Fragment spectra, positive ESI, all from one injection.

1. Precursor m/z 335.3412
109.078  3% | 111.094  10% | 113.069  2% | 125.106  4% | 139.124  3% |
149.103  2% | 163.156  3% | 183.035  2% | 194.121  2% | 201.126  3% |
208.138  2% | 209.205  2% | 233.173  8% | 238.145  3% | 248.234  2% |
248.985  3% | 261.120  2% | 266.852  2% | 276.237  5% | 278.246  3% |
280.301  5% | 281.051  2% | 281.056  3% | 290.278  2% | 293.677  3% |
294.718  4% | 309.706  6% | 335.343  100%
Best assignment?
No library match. No confident formula. By mass alone: 163.156 C6H19N4O+, 139.124 C8H15N2+. It comes off at 1349 s. Collision energy 15.

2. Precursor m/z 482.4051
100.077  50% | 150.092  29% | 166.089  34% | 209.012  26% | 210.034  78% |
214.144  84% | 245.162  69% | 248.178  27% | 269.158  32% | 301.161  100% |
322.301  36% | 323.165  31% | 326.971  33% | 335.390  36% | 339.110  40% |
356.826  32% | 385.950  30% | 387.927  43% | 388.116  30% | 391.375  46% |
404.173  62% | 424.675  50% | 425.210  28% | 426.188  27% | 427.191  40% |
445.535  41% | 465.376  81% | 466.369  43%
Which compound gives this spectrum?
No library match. No confident formula. Precursor loses NH3 to 465.376. By mass alone: 100.077 C5H10NO+. It comes off at 1349 s. Collision energy 15.

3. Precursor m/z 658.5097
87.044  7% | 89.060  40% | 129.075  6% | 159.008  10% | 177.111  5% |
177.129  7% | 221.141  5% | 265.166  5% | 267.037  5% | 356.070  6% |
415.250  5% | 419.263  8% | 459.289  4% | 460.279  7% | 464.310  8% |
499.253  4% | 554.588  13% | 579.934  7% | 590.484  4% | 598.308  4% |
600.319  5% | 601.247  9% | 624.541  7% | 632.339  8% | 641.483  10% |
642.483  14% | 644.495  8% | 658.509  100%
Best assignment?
Best ion formula, uncertain: C33H72NO11+. The call may need more than this one scan. It comes off at 1350 s. Collision energy 15.

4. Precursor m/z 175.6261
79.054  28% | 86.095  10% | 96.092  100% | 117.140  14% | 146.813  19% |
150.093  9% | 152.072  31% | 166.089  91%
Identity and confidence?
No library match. No confident formula. It comes off at 1350 s. Collision energy 15.

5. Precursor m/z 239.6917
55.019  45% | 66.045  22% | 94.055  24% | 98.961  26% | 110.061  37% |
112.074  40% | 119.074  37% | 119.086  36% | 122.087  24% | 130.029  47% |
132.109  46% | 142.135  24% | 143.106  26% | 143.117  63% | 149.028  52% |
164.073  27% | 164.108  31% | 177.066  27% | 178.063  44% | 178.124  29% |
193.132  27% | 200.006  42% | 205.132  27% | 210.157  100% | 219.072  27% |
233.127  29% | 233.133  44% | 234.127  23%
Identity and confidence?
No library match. No confident formula. It comes off at 1351 s. Collision energy 15.

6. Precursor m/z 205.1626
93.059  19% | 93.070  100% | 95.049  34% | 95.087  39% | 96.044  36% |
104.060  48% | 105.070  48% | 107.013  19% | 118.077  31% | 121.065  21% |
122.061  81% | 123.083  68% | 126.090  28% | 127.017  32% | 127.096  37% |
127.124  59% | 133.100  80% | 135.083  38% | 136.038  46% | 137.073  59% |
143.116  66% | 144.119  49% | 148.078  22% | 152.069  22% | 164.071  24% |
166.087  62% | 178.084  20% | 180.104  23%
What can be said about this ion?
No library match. No confident formula. It comes off at 1351 s. Collision energy 15.

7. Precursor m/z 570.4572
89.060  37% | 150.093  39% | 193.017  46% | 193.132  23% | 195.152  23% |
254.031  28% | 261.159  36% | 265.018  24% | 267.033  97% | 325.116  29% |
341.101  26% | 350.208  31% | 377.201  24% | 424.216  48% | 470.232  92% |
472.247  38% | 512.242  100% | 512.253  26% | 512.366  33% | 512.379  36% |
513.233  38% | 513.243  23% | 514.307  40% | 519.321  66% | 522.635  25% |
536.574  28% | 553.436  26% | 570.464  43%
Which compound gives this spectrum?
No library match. No confident formula. By mass alone: 89.060 C4H9O2+. Possible markers: 89.060 (polyethylene glycol unit). It comes off at 1352 s. Collision energy 15.

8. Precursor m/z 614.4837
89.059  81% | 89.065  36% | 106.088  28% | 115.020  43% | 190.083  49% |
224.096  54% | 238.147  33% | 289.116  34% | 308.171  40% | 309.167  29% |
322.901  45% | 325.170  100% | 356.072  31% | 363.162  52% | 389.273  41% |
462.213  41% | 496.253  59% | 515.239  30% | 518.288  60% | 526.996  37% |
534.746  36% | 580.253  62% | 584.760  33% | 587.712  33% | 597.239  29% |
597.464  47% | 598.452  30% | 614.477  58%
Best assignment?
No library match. No confident formula. By mass alone: 89.059 C4H9O2+. Possible markers: 89.059 (polyethylene glycol unit). It comes off at 1352 s. Collision energy 15.

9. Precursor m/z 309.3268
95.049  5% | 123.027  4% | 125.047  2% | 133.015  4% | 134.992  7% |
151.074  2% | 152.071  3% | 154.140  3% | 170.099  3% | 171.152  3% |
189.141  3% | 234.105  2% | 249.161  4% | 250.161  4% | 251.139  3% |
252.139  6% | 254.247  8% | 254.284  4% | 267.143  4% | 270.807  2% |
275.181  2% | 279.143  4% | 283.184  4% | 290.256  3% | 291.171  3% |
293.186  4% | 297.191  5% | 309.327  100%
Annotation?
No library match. No confident formula. The spectrum may be mixed. It comes off at 1353 s. Collision energy 15.

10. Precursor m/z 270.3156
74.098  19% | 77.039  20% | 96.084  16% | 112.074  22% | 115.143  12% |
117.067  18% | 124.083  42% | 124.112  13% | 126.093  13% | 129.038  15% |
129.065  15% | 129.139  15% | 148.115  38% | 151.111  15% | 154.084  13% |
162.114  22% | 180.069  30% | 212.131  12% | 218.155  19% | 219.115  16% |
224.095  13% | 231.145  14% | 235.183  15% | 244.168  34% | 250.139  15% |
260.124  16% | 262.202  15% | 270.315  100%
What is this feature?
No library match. No confident formula. The spectrum may be mixed. It comes off at 1353 s. Collision energy 15.

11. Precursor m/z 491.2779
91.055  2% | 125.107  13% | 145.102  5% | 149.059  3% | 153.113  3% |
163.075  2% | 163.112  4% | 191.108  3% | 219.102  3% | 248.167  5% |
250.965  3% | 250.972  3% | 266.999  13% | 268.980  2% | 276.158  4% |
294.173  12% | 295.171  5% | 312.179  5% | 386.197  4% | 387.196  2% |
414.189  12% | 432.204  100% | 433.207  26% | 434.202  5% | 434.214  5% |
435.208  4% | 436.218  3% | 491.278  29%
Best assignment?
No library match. No confident formula. Precursor loses C3H9N to 432.204. By mass alone: 125.107 C7H13N2+. It comes off at 1354 s. Collision energy 15.

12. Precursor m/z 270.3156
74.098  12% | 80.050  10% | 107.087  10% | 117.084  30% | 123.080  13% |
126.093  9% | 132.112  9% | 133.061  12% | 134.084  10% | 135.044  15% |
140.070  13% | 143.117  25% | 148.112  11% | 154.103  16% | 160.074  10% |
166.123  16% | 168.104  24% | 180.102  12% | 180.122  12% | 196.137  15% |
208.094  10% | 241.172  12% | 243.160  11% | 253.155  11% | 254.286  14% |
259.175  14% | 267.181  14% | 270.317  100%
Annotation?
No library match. No confident formula. By mass alone: 74.098 C4H12N+. The spectrum may be mixed. It comes off at 1354 s. Collision energy 15.

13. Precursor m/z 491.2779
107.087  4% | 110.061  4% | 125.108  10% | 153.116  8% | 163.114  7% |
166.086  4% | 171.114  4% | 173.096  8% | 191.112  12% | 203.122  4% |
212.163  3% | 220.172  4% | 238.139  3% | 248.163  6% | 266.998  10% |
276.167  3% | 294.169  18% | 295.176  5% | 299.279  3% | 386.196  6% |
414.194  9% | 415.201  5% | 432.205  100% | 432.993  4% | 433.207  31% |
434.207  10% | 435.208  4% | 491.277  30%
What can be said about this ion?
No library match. No confident formula. Precursor loses C3H9N to 432.205. By mass alone: 125.108 C7H13N2+. It comes off at 1354 s. Collision energy 15.

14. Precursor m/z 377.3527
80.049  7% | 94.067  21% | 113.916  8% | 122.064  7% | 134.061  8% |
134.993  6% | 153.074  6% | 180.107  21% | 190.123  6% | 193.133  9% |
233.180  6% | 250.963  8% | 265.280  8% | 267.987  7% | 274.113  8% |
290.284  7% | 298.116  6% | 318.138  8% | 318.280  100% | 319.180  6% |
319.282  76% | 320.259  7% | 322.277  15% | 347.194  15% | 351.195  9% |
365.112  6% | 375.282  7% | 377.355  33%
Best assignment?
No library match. No confident formula. Precursor loses C3H9N to 318.280. By mass alone: 94.067 C6H8N+. It comes off at 1356 s. Collision energy 15.

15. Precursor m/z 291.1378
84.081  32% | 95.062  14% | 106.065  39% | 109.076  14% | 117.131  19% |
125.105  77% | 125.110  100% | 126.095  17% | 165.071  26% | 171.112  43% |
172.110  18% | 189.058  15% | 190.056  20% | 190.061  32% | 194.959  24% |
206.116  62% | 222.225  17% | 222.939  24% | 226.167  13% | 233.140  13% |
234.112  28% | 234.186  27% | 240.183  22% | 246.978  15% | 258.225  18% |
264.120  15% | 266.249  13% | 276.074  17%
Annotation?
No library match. No confident formula. By mass alone: 109.076 C6H9N2+, 84.081 C5H10N+. Possible markers: 84.081 (lysine or pipecolate immonium). The spectrum may be mixed. It comes off at 1356 s. Collision energy 15.

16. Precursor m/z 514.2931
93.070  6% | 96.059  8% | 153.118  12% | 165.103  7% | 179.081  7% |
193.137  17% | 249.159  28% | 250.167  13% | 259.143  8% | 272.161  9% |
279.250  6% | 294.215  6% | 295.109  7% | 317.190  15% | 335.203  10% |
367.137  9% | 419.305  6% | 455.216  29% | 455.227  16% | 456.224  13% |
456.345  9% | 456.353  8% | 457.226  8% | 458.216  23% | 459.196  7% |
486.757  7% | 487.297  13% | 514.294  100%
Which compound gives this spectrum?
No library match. No confident formula. Precursor loses C3H9N to 455.216. By mass alone: 93.070 C7H9+. It comes off at 1356 s. Collision energy 15.

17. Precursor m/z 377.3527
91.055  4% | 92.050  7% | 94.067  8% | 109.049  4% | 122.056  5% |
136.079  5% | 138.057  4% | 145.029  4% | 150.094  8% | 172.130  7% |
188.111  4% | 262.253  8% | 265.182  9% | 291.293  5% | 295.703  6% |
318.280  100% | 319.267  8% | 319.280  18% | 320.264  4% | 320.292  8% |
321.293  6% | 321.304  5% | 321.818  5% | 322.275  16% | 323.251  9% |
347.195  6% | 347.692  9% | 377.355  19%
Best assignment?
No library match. No confident formula. Precursor loses C3H9N to 318.280. It comes off at 1356 s. Collision energy 15.

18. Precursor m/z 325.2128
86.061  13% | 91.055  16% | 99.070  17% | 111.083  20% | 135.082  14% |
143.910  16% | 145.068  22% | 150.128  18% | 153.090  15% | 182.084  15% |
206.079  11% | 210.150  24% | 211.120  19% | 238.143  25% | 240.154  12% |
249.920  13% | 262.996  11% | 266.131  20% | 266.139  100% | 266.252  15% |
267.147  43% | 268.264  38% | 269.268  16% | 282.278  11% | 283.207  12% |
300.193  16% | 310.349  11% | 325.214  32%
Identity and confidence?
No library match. No confident formula. Precursor loses C3H9N to 266.139. By mass alone: 150.128 C10H16N+, 86.061 C4H8NO+. It comes off at 1357 s. Collision energy 15.

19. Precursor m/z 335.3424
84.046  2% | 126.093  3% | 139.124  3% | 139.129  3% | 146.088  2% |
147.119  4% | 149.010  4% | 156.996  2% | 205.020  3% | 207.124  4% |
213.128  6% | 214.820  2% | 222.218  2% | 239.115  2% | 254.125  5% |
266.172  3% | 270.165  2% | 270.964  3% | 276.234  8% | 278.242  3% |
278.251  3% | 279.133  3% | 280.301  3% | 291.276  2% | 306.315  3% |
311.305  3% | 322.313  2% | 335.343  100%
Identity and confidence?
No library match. No confident formula. By mass alone: 139.124 C8H15N2+, 126.093 C7H12NO+. It comes off at 1358 s. Collision energy 15.

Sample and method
MS platform: Waters SYNAPT G2-S
